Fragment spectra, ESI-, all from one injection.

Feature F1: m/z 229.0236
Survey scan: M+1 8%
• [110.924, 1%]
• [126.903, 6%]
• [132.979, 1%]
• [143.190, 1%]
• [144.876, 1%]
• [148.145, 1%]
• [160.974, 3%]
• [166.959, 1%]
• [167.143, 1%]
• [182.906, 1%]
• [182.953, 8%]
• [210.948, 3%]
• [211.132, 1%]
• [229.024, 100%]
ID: Likely inorganic or metal-containing ion. RT = 1339 s Collision energy 25.

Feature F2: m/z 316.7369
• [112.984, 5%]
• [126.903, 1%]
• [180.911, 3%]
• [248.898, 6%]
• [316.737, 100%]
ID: Likely inorganic or metal-containing ion. RT = 1347 s Collision energy 25.

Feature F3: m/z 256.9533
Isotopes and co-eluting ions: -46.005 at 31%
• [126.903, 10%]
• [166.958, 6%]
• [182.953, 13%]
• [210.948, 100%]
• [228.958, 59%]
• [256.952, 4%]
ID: Likely inorganic or metal-containing ion. RT = 1341 s Collision energy 25.

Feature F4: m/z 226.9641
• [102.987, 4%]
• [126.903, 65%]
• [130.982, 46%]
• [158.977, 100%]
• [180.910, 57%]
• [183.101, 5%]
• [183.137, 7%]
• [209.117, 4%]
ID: Likely inorganic or metal-containing ion. The spectrum may be mixed. RT = 1353 s Collision energy 25.

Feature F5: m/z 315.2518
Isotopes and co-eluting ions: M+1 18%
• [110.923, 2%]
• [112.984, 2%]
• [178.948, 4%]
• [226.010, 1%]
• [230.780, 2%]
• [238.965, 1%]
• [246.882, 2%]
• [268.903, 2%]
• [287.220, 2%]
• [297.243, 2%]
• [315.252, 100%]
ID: Ion formula C18H35O4-; adduct and structure open. A better scan would help confirm this. RT = 1343 s Collision energy 25.

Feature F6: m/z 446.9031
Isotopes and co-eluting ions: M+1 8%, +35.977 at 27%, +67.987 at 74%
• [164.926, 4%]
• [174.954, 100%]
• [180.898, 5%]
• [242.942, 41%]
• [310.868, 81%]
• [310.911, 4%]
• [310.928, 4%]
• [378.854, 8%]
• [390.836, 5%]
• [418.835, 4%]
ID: Likely inorganic or metal-containing ion. RT = 1353 s Collision energy 25.

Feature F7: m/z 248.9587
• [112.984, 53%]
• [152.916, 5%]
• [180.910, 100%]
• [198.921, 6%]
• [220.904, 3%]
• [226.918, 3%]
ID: Likely inorganic or metal-containing ion. The spectrum may be mixed. RT = 1353 s Collision energy 25.

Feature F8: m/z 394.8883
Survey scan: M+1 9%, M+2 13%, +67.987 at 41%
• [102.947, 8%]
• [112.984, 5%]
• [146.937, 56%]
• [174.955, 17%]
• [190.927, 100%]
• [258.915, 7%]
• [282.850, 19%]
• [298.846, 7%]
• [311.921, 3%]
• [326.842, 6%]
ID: Likely inorganic or metal-containing ion. RT = 1344 s Collision energy 25.

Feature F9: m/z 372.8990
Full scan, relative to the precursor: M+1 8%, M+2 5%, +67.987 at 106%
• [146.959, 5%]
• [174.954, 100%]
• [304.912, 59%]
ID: Likely inorganic or metal-containing ion. RT = 1339 s Collision energy 25.

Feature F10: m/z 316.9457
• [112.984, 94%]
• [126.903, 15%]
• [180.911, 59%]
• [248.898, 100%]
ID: Likely inorganic or metal-containing ion. The spectrum may be mixed. RT = 1352 s Collision energy 25.

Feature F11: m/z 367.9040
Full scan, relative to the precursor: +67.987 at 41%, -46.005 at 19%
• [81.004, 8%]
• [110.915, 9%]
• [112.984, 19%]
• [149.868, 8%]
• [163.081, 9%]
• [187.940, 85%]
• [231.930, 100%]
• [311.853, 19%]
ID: Likely inorganic or metal-containing ion. RT = 1346 s Collision energy 25.

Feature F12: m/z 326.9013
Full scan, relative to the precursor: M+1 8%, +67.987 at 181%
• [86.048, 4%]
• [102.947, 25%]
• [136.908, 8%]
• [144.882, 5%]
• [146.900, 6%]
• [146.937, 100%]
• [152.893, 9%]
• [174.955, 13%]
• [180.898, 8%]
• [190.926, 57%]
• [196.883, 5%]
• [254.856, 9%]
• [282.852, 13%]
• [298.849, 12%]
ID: Likely inorganic or metal-containing ion. RT = 1350 s Collision energy 25.

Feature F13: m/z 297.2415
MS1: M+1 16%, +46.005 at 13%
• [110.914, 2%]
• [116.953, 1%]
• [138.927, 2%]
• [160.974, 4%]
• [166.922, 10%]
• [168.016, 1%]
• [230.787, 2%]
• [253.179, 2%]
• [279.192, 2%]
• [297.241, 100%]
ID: Likely inorganic or metal-containing ion. RT = 1343 s Collision energy 25.

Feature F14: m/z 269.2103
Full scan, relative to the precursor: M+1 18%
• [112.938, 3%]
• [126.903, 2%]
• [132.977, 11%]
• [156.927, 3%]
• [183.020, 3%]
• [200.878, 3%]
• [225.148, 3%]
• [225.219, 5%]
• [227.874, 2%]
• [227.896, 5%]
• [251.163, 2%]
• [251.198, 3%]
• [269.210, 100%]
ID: Tentative composition C16H29O3-. A better scan would help confirm this. RT = 1351 s Collision energy 25.

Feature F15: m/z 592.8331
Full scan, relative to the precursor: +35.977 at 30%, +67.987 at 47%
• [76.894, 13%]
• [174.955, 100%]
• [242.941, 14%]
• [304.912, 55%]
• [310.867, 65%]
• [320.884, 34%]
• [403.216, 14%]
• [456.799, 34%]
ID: Likely inorganic or metal-containing ion. RT = 1347 s Collision energy 25.

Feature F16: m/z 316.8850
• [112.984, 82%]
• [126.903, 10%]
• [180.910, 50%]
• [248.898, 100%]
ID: Likely inorganic or metal-containing ion. The spectrum may be mixed. RT = 1339 s Collision energy 25.

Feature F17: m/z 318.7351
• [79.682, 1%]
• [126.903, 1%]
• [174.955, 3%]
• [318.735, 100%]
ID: Likely inorganic or metal-containing ion. A better scan would help confirm this. RT = 1352 s Collision energy 25.

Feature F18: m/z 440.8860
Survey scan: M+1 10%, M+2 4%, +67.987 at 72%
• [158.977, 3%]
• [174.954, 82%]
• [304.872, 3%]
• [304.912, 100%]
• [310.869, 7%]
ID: Likely inorganic or metal-containing ion. A better scan would help confirm this. RT = 1350 s Collision energy 25.

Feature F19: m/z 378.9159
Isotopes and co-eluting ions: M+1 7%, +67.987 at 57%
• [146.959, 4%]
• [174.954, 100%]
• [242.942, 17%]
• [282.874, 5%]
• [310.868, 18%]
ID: Likely inorganic or metal-containing ion. RT = 1349 s Collision energy 25.

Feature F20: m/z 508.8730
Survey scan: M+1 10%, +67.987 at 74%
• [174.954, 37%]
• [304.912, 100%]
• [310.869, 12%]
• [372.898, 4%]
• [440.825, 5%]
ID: Likely inorganic or metal-containing ion. RT = 1341 s Collision energy 25.

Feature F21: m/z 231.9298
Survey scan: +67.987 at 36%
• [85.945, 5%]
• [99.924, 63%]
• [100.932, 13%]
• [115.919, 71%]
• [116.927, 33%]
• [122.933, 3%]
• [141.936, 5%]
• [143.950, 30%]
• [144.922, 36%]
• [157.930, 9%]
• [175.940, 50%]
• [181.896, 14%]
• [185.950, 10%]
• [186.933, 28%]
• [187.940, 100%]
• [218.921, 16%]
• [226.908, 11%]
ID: Likely inorganic or metal-containing ion. RT = 1338 s Collision energy 25.

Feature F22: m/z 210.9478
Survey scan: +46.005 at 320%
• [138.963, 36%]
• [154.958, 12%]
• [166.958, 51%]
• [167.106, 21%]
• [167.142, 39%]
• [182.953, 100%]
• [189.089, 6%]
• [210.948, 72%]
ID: Likely inorganic or metal-containing ion. RT = 1348 s Collision energy 25.

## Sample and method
Organism: Mus musculus
MS platform: Thermo Q Exactive Plus Orbitrap
Material: liver
Method: negative mode, reversed phase C18
Genotype: LBP overexpression knock-in (LBP KI/KI)
Treatment: normal diet
Time: 16 weeks
Sample: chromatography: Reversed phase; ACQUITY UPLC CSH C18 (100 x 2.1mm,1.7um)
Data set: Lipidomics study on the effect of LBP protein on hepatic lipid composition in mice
